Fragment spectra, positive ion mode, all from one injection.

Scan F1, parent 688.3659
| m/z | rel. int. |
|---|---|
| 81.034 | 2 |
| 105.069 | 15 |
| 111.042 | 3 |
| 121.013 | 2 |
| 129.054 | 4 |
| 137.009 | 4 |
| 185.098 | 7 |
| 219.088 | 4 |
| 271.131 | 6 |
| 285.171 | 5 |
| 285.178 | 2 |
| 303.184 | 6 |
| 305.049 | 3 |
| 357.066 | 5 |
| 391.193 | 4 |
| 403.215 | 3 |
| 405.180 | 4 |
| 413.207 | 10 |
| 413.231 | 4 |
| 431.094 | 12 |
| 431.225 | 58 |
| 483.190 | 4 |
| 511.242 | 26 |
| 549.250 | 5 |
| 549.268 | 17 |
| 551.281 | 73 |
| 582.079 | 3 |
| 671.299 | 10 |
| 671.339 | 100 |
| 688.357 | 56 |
Precursor loses NH3 to 671.339. Elutes at 3.8 min.

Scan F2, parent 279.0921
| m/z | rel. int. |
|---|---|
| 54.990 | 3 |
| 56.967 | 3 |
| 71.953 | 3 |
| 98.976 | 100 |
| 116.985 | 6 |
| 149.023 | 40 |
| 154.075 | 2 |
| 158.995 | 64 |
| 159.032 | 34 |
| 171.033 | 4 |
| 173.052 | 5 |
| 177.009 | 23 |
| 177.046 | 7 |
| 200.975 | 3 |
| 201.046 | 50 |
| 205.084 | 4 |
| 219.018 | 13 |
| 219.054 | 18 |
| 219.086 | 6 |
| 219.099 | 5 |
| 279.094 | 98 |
The ion is C18H16OP+. Much of the strong signal is not assigned to this ion. Elutes at 3.6 min.

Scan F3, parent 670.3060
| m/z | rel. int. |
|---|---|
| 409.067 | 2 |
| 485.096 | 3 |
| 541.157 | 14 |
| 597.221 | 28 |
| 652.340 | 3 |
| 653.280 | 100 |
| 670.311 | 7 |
Precursor loses NH3 to 653.280. Formula candidates: C36H45N3NaO8+ (90% of fragment height). Elutes at 3.8 min.

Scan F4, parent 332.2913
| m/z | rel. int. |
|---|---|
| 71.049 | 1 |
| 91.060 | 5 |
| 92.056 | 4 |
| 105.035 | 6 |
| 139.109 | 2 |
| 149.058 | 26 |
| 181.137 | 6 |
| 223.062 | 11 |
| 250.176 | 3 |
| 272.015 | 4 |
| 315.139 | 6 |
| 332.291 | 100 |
The ion is C20H39NNaO+. This ion alone may not settle the call. Elutes at 3.7 min.

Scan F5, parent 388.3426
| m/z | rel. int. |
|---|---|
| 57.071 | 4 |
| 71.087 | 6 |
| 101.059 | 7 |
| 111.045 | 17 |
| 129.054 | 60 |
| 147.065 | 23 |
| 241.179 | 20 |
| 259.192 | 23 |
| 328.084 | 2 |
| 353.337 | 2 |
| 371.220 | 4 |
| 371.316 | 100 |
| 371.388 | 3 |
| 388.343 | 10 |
[M+NH4]+ of C22H42O4; probably Di(2-ethylhexyl) adipate, CCCCC(CC)COC(=O)CCCCC(=O)OCC(CC)CCCC or a near isomer. Likely class: Fatty Acyls. (p = 0.74). Elutes at 4.3 min.
Candidates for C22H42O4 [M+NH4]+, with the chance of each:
- Di(2-ethylhexyl) adipate, CCCCC(CC)COC(=O)CCCCC(=O)OCC(CC)CCCC: 0.42
- Dioctyl adipate, CCCCCCCCOC(=O)CCCCC(=O)OCCCCCCCC: 0.07
- not listed: 0.51
Peaks:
- 101.059 = C5H9O2+
- 111.045 = C6H7O2+
- 129.054 = C6H9O3+
- 147.065 = C6H11O4+
- 259.192 = C14H27O4+
- 371.316 = C22H43O4+ loss of NH3
- 388.343 = C22H46NO4+ precursor

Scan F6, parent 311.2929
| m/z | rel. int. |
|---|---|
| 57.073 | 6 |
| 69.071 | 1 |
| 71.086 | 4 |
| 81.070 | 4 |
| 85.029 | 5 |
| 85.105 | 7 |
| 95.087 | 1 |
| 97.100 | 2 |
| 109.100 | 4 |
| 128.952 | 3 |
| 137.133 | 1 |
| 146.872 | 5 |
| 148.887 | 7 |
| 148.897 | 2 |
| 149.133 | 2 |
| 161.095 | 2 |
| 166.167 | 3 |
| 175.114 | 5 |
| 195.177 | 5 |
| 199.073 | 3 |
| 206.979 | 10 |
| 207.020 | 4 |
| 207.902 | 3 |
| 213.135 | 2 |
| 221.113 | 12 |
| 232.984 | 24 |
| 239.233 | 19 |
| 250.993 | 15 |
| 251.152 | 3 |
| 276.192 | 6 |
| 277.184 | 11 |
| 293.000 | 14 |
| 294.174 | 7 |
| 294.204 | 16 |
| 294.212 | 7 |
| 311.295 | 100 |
Ion formula probably C20H39O2+. Elutes at 4.0 min.

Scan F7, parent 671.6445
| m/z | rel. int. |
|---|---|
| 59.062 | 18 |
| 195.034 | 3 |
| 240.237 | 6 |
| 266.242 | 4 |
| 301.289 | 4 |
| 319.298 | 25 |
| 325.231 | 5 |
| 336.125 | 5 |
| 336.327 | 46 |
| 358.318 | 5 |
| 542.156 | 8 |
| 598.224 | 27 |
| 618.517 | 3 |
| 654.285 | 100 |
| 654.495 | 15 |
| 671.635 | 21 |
The ion is C44H83N2O2+. This scan alone may not settle the call. Elutes at 3.9 min.

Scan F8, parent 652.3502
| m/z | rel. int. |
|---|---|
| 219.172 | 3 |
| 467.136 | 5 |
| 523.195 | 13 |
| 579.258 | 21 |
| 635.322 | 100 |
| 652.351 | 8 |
Ion formula probably C34H56NO7P2+. (p = 0.57). Elutes at 3.8 min.
Peaks:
- 467.136 = C22H29O7P2+
- 635.322 = C34H53O7P2+ loss of NH3
- 652.351 = C34H56NO7P2+ precursor

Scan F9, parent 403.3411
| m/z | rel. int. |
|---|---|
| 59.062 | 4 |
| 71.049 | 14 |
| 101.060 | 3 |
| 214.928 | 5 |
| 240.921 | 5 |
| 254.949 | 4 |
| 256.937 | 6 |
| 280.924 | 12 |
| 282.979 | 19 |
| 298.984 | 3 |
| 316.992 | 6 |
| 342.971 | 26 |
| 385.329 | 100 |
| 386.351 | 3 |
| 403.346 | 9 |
Formula candidates: C23H47O5+ (34% of fragment height). The first would be C23H46O5 as [M+H]+. Under C23H47O5+: fragment formulas: 385.329 C23H45O4+, 71.049 C4H7O+. Elutes at 3.5 min.

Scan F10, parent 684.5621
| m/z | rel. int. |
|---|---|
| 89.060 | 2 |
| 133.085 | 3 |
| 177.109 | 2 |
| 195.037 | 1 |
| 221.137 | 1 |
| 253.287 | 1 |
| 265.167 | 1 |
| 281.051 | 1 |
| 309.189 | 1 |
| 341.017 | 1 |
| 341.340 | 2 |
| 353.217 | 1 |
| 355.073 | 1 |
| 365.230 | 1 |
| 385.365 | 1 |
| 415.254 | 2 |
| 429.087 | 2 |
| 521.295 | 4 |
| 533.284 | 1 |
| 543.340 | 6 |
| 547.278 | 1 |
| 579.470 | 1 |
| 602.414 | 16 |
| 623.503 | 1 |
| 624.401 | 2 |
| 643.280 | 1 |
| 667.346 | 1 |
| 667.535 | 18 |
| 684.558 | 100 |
Precursor loses NH3 to 667.535. Small ions: 89.060 C4H9O2+. Elutes at 4.2 min.

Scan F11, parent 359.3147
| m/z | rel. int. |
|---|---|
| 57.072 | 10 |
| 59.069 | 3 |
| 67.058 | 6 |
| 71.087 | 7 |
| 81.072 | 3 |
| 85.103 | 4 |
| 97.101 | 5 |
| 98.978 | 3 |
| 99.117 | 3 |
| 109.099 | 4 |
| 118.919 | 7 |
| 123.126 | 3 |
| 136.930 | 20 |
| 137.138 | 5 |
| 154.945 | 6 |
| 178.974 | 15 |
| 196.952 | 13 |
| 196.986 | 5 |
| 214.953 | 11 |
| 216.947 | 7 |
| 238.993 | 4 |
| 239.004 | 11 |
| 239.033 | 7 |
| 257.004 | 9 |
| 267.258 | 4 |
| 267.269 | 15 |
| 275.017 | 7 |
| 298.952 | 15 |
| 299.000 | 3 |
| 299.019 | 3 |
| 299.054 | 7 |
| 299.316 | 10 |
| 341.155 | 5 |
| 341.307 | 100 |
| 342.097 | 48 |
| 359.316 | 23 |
Tentatively the lipid MG 18:0 (C21H42O4, [M+H]+). Elutes at 3.7 min.

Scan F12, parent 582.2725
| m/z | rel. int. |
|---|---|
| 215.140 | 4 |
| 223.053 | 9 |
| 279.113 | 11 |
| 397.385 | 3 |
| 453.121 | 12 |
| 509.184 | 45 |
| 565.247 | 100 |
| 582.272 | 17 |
Ion formula probably C29H46NO7P2+. (p = 0.59). Elutes at 3.5 min.
Peaks:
- 453.121 = C21H27O7P2+
- 509.184 = C25H35O7P2+ loss of C4H11N
- 565.247 = C29H43O7P2+ loss of NH3
- 582.272 = C29H46NO7P2+ precursor

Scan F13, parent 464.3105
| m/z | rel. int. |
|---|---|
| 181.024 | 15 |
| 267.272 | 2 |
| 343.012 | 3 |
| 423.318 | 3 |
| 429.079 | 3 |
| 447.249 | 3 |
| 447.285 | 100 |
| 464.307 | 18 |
Precursor loses NH3 to 447.285. Formula candidates: C25H42N3O5+ (61% of fragment height). Under C25H42N3O5+: fragments: 447.285 C25H39N2O5+, 181.024 C7H5N2O4+. Elutes at 3.8 min.

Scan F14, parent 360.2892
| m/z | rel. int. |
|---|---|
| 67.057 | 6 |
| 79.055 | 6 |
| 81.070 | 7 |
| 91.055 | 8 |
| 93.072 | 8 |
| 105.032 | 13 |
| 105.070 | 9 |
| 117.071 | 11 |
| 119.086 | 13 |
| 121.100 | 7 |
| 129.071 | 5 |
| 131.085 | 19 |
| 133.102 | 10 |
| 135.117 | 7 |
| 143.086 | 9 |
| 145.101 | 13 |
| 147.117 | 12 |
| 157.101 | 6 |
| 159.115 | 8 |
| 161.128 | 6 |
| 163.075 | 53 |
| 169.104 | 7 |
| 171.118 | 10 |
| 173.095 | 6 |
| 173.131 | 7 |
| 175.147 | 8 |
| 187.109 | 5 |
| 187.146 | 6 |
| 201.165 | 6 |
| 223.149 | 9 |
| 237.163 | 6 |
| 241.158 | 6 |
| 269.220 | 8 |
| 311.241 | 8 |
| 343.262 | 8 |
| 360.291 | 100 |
Tentatively the lipid FA 22:6 methyl ester (C23H34O2, [M+NH4]+). This scan alone may not settle the call. (p = 0.58). Elutes at 3.9 min.
Peaks:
- 79.055 = C6H7+
- 81.070 = C6H9+
- 105.032 = C7H5O+
- 105.070 = C8H9+
- 119.086 = C9H11+
- 131.085 = C10H11+
- 133.102 = C10H13+
- 135.117 = C10H15+
- 143.086 = C11H11+
- 145.101 = C11H13+
- 147.117 = C11H15+
- 157.101 = C12H13+
- 163.075 = C10H11O2+
- 171.118 = C13H15+
- 173.095 = C12H13O+
- 173.131 = C13H17+
- 175.147 = C13H19+
- 201.165 = C15H21+
- 343.262 = C23H35O2+ loss of NH3
- 360.291 = C23H38NO2+ precursor

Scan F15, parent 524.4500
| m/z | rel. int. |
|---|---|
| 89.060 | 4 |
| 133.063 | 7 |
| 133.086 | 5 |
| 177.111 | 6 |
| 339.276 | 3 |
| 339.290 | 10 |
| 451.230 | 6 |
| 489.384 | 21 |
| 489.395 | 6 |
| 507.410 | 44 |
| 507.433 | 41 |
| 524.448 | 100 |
Ion formula probably C28H62NO7+. Elutes at 3.6 min.

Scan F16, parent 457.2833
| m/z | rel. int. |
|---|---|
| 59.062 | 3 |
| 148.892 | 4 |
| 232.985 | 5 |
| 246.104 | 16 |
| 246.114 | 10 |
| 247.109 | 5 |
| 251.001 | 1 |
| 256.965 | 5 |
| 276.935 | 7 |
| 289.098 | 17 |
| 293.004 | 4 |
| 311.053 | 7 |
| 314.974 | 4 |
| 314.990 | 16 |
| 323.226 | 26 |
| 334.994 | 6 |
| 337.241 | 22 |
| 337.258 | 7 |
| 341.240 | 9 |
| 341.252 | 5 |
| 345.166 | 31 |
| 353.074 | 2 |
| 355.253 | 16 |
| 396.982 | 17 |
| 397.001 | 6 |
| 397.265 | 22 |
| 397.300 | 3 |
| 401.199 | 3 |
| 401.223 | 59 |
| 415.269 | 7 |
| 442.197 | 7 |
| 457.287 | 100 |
Precursor loses C4H8 to 401.223, C2H4O2 to 397.265. Elutes at 3.8 min.

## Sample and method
Method: positive ion mode
Run type: pooled QC
Title: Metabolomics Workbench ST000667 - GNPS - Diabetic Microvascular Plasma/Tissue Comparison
